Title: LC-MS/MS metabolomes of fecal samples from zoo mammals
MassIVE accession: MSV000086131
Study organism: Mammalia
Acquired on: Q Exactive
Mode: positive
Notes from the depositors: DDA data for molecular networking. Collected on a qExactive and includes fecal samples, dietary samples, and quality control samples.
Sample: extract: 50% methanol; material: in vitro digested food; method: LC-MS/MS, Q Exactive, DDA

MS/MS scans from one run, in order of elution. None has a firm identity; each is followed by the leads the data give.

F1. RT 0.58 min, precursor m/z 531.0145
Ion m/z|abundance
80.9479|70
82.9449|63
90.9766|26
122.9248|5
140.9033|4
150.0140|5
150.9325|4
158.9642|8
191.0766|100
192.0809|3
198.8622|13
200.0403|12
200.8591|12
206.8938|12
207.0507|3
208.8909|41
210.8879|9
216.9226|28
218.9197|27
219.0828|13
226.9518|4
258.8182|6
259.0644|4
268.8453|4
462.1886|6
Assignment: Reads as inorganic or metal-containing ion.

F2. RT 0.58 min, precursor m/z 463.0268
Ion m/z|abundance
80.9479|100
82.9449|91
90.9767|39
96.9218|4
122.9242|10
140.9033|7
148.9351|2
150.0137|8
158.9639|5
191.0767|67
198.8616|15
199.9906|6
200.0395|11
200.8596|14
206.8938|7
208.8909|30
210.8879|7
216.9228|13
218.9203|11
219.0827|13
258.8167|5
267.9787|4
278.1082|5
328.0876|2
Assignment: Reads as inorganic or metal-containing ion.

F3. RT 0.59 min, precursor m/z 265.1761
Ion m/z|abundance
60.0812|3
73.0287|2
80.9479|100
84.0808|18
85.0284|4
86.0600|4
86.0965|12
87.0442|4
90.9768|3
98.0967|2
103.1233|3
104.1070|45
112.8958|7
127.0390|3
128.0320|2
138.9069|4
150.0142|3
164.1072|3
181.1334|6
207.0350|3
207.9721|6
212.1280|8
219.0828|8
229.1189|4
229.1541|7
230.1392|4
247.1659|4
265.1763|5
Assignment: Low-mass fragments fit 104.1070 C5H14NO+, 86.0965 C5H12N+, 84.0808 C5H10N+. Possible markers: 104.1070 (choline), 84.0808 (lysine or pipecolate immonium). No confident formula. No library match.

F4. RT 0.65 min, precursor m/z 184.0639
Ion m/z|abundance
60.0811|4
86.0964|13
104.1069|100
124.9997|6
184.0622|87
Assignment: Losses from the precursor: SO3 to 104.1069. Formula candidates: C5H14NO4S+, score 0.53. Under C5H14NO4S+: main product ions: 104.1069 C5H14NO+, 86.0964 C5H12N+. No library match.

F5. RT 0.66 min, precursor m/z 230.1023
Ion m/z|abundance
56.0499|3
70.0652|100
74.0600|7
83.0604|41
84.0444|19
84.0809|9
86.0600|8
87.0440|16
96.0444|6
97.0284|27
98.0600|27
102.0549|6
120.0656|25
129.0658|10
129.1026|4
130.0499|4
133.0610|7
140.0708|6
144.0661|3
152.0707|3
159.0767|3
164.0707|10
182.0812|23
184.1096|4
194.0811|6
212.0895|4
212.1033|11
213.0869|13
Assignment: Ion formula probably C10H16NO5+.
Assigned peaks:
- m/z 194.0811 C10H12NO3+
- m/z 182.0812 C9H12NO3+
- m/z 164.0707 C9H10NO2+
- m/z 140.0708 C7H10NO2+
- m/z 130.0499 C5H8NO3+
- m/z 120.0656 C4H10NO3+
- m/z 102.0549 C4H8NO2+
- m/z 98.0600 C5H8NO+
- m/z 97.0284 C5H5O2+
- m/z 96.0444 C5H6NO+
- m/z 87.0440 C4H7O2+
- m/z 86.0600 C4H8NO+
- m/z 84.0809 C5H10N+
- m/z 84.0444 C4H6NO+
- m/z 74.0600 C3H8NO+
- m/z 70.0652 C4H8N+

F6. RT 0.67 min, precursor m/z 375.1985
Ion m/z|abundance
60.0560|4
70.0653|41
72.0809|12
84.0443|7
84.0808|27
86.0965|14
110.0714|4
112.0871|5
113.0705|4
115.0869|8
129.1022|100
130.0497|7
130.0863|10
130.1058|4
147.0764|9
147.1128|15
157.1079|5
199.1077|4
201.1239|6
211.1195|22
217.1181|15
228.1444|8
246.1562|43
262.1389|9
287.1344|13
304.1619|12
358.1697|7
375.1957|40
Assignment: Ion formula probably C14H27N6O6+.
Assigned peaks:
- m/z 375.1957 C14H27N6O6+ (precursor)
- m/z 304.1619 C11H22N5O5+
- m/z 287.1344 C11H19N4O5+
- m/z 262.1389 C10H20N3O5+
- m/z 246.1562 C9H20N5O3+
- m/z 217.1181 C9H17N2O4+
- m/z 211.1195 C9H15N4O2+
- m/z 201.1239 C9H17N2O3+
- m/z 199.1077 C9H15N2O3+
- m/z 157.1079 C6H13N4O+
- m/z 147.1128 C6H15N2O2+
- m/z 147.0764 C5H11N2O3+
- m/z 130.0863 C6H12NO2+
- m/z 130.0497 C5H8NO3+
- m/z 129.1022 C6H13N2O+
- m/z 115.0869 C5H11N2O+
- m/z 113.0705 C5H9N2O+
- m/z 112.0871 C5H10N3+
- m/z 110.0714 C5H8N3+
- m/z 86.0965 C5H12N+
- m/z 84.0808 C5H10N+
- m/z 84.0443 C4H6NO+
- m/z 72.0809 C4H10N+
- m/z 70.0653 C4H8N+

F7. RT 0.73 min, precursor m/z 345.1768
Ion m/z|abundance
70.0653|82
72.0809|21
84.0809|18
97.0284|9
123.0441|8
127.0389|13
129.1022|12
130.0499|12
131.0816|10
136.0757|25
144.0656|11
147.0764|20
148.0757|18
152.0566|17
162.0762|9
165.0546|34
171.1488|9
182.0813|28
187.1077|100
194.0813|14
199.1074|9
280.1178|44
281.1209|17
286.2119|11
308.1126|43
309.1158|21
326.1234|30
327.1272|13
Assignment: Ion formula probably C14H25N4O6+.
Assigned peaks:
- m/z 199.1074 C9H15N2O3+
- m/z 194.0813 C10H12NO3+
- m/z 187.1077 C8H15N2O3+
- m/z 182.0813 C9H12NO3+
- m/z 171.1488 C9H19N2O+
- m/z 165.0546 C9H9O3+
- m/z 162.0762 C6H12NO4+
- m/z 148.0757 C9H10NO+
- m/z 147.0764 C5H11N2O3+
- m/z 144.0656 C6H10NO3+
- m/z 136.0757 C8H10NO+
- m/z 131.0816 C5H11N2O2+
- m/z 130.0499 C5H8NO3+
- m/z 129.1022 C6H13N2O+
- m/z 127.0389 C6H7O3+
- m/z 123.0441 C7H7O2+
- m/z 97.0284 C5H5O2+
- m/z 84.0809 C5H10N+
- m/z 72.0809 C4H10N+
- m/z 70.0653 C4H8N+
Candidates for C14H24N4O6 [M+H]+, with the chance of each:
- Pro-Thr-Gln, CC(O)C(NC(=O)C1CCCN1)C(=O)NC(CCC(N)=O)C(=O)O, p=8%
- Thr-Pro-Gln, CC(O)C(N)C(=O)N1CCCC1C(=O)NC(CCC(N)=O)C(=O)O, p=5%
- CC(NC(=O)C1CCCN1C(=O)C(C)NC(=O)C(N)CO)C(=O)O (in silico), p=4%
- CC(NC(=O)C1CCCN1C(=O)C(NC(=O)CN)C(C)O)C(=O)O (in silico), p=3%
- other, p=80%

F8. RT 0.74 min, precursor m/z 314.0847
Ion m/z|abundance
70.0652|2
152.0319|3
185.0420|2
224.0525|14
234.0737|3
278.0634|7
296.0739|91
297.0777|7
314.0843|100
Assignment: [M+Na]+ of C11H17NO8; a weak lead is N-Fructosyl pyroglutamate, O=C(O)C1CCC(=O)N1CC1(O)OC(CO)C(O)C1O or something close to it.
Assigned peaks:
- m/z 314.0843 C11H17NNaO8+ (precursor)
- m/z 296.0739 C11H15NNaO7+
- m/z 224.0525 C8H11NNaO5+
Candidates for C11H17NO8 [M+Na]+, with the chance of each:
- N-Fructosyl pyroglutamate, O=C(O)C1CCC(=O)N1CC1(O)OC(CO)C(O)C1O, p=9%
- O=C(O)C1CCC(=O)N1CC1(O)OCC(O)C(O)C1O, p=9%
- other, p=82%
